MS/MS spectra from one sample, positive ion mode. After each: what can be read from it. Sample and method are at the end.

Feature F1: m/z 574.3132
Strong (over 50%): 389.3012 [C25H41O3+] 572.3729 574.3119 [C28H49NO9P+ (precursor)]. Medium (10 to 50%): 88.0380 [C3H6NO2+] 104.1065 [C5H14NO+] 106.0494 [C3H8NO3+] 173.0210 [C3H10O6P+] 184.0731 [C5H15NO4P+] 217.1954 [C16H25+] 315.2661 [C22H35O+] 390.3083 402.2927 469.2825 [C28H39NO5+•] 487.2851 556.3029 [C28H47NO8P+ loss of H2O]. Weak (up to 10%): 121.0642 [C8H9O+] 124.9961 147.1176 155.0102 [C3H8O5P+] 163.1537 191.1831 203.1772 260.0461 [C13H11NO3P+] 399.3303 420.7801 470.2758 537.9222 572.2853.
What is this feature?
The ion is C28H49NO9P+. Estimated probability 1.00. Eluted at 287 s.

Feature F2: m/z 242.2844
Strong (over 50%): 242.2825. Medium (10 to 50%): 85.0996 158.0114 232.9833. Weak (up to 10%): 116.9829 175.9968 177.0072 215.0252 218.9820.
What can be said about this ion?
Ion formula probably C16H36N+. Eluted at 271 s.

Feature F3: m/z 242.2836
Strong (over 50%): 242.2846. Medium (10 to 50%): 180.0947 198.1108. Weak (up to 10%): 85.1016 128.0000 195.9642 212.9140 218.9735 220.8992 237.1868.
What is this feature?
The ion is C16H36N+. Eluted at 273 s.

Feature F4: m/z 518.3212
Strong (over 50%): 459.2474 [C21H41NaO7P+ loss of C3H9N] 518.3220 [C24H50NNaO7P+ (precursor)]. Medium (10 to 50%): 104.1063 [C5H14NO+] 146.9795 313.2753 [C22H35N+•] 460.2526 515.3167. Weak (up to 10%): 86.0971 131.1098 164.9881 184.0732 216.9796 313.2129 314.2764 322.9931 411.2299 459.4928 461.2511 467.2145 470.5049 471.1725 478.3282 [C24H49NO6P+ loss of HNaO] 479.3301 493.2415 498.9971 515.8261 516.3130.
Identity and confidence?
A weak lead: LPC 16:0, C24H50NO7P, [M+Na]+. A better scan would help confirm this. Estimated probability 0.62. Eluted at 262 s.

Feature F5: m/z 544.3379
Strong (over 50%): 485.2630 [C23H43NaO7P+ loss of C3H9N] 544.3336 [C26H52NNaO7P+ (precursor)]. Medium (10 to 50%): 104.1057 [C5H14NO+] 486.2644 541.3231. Weak (up to 10%): 83.0851 [C6H11+] 129.1036 146.9791 164.9909 [C2H7NaO5P+] 184.0712 [C9H12O4+•] 198.9659 309.1446 [C13H26O6P+] 339.2829 340.2988 [C24H38N+] 341.8153 346.0148 348.8574 395.9973 470.7869 485.0205 498.6729 504.3549 505.3371 507.5081 526.5110 541.8464 542.3019 542.8374.
Annotation?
A weak lead: LPC 18:1, C26H52NO7P, [M+Na]+. Estimated probability 0.69. Eluted at 277 s.

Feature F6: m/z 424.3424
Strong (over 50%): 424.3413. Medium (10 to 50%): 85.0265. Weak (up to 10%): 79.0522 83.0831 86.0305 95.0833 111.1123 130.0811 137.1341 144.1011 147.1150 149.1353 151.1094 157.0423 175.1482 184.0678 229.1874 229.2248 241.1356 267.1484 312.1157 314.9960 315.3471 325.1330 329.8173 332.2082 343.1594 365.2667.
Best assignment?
The ion is C25H46NO4+. Eluted at 267 s.

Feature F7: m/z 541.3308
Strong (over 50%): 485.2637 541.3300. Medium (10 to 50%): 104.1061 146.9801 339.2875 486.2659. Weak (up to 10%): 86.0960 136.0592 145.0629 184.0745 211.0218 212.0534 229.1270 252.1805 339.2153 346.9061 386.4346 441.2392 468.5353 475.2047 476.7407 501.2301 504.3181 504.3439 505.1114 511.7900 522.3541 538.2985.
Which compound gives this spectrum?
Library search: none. No formula scored well. Low-mass fragments fit 104.1061 C5H14NO+, 86.0960 C5H12N+. Often a marker: 104.1061 (choline); isomers are possible. Eluted at 276 s.

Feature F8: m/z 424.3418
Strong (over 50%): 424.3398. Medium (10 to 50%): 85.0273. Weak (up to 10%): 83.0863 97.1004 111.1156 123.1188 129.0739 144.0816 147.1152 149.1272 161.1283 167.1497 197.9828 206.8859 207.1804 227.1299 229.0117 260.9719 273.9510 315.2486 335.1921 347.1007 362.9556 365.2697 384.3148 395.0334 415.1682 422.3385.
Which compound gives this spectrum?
Ion formula probably C25H46NO4+. Eluted at 268 s.

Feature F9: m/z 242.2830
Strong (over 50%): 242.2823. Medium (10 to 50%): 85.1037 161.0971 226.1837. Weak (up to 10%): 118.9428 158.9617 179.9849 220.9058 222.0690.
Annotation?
Ion formula probably C16H36N+. Eluted at 270 s.

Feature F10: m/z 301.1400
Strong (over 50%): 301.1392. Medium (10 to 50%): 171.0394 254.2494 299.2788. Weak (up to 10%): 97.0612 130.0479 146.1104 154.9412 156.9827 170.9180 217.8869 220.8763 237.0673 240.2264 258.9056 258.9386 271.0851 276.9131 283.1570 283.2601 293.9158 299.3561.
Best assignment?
The ion is C16H22NaO4+. This ion alone may not settle the call. Eluted at 301 s.

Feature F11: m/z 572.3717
Strong (over 50%): 184.0724 [C5H15NO4P+] 572.3693 [C30H55NO7P+ (precursor)]. Medium (10 to 50%): 104.1048 389.3041 [C25H41O3+]. Weak (up to 10%): 88.0388 [C3H6NO2+] 106.0494 [C3H8NO3+] 119.0743 125.0006 137.1327 155.0717 166.0658 173.0161 185.0768 203.1801 211.0637 219.1371 231.2027 245.0610 254.9791 267.9743 309.0537 315.2681 [C22H35O+] 390.3087 402.2919 406.9813 440.5092 538.0131 554.3661.
What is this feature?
Likely formula C30H54NO7P ([M+H]+, ion C30H55NO7P+). Estimated probability 0.87. Eluted at 285 s.

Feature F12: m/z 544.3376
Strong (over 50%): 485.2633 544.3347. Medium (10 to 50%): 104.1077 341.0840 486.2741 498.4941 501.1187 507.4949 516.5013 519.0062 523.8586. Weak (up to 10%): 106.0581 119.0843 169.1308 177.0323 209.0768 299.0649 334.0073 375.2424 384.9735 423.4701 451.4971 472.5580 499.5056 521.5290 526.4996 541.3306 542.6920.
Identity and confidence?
Ion formula probably C26H52NNaO7P+. A better scan would help confirm this. Eluted at 278 s.

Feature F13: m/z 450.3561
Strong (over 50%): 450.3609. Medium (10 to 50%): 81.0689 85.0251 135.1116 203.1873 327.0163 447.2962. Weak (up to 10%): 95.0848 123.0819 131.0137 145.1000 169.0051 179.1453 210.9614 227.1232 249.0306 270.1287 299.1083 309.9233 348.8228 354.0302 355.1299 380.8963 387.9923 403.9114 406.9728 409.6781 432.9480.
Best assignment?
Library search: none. No formula scored well. Low-mass fragments fit 145.1000 C11H13+, 135.1116 C5H15N2O2+, 95.0848 C7H11+, 81.0689 C6H9+. Eluted at 288 s.

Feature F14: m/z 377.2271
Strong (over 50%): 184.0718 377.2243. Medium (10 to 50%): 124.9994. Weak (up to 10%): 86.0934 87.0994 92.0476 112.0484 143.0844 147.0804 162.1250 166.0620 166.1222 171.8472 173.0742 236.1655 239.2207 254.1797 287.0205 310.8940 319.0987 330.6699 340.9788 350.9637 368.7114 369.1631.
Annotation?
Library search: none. No formula scored well. Low-mass fragments fit 166.1222 C10H16NO+, 143.0844 C11H11+. Eluted at 277 s.

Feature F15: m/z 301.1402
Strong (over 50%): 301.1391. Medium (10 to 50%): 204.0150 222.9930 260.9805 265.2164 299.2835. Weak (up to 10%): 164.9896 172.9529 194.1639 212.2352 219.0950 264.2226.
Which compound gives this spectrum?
The ion is C16H22NaO4+. This ion alone may not settle the call. Eluted at 300 s.

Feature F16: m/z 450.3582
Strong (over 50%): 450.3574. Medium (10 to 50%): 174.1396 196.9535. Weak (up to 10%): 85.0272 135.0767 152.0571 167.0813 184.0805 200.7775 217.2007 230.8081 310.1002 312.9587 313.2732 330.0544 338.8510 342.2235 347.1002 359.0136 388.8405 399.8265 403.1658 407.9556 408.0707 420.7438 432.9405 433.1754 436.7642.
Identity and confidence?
Ion formula probably C27H48NO4+. A better scan would help confirm this. Eluted at 289 s.

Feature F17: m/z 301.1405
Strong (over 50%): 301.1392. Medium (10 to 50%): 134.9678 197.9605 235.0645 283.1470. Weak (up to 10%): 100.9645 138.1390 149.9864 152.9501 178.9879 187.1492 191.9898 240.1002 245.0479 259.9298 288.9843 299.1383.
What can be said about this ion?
Ion formula probably C16H22NaO4+. This ion alone may not settle the call. Eluted at 303 s.

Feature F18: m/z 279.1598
Strong (over 50%): 149.0225 [C8H5O3+]. Medium (10 to 50%): 135.0339 150.0282 205.0860 [C12H13O3+ loss of C4H10O]. Weak (up to 10%): 129.0680 151.0227 167.0339 [C8H7O4+] 174.9025 199.1628 200.0338 202.8945 204.0895 204.9108 218.9962 231.9549 234.9223 236.9523 258.0089.
What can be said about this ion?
Likely formula C16H22O4 ([M+H]+, ion C16H23O4+). Likely class: Benzene and substituted derivatives. Estimated probability 0.80. Eluted at 301 s.
Structure candidates for C16H22O4 [M+H]+, most likely first: Dibutyl phthalate, CCCCOC(=O)c1ccccc1C(=O)OCCCC 0.15; Diisobutyl phthalate, CC(C)COC(=O)c1ccccc1C(=O)OCC(C)C 0.06; not listed 0.79

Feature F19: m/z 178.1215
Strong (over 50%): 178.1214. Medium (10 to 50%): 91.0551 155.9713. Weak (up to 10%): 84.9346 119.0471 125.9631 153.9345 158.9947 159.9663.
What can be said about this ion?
The ion is C11H16NO+. A better scan would help confirm this. Eluted at 273 s.

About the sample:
Organism: Mus musculus
Acquired on: maXis
Title: CalTech murine model autism study
Keywords: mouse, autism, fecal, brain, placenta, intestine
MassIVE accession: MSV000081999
